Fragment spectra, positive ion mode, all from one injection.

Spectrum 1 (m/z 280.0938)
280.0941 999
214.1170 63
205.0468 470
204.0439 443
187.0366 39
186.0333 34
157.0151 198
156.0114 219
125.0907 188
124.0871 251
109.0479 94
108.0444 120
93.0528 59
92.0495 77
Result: No annotation. Observed at 4.0 min.

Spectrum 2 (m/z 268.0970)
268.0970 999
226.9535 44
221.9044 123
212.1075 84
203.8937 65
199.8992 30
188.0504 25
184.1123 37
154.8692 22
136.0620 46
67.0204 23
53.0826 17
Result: Composition C16H14NO3+; not identified further. This scan alone may not settle the call. Observed at 4.6 min.

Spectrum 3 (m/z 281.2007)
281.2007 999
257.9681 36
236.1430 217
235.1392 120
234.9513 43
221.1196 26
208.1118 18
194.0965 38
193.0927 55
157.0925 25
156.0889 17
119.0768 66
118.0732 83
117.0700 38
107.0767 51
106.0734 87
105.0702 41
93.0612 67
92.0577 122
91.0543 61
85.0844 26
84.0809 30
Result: Losses from the precursor: C2H7N to 236.1430. Observed at 7.0 min.

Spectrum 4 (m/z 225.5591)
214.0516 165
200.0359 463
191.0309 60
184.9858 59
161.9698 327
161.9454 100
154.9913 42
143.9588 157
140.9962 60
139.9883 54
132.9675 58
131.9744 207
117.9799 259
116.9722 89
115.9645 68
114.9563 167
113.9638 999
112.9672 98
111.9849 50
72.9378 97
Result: Likely inorganic or metal-containing ion. Observed at 10.1 min.

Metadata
MS platform: Q Exactive
Run type: pooled QC
Method: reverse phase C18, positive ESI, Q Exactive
Data set: Burger ingredients common human diet
Tags: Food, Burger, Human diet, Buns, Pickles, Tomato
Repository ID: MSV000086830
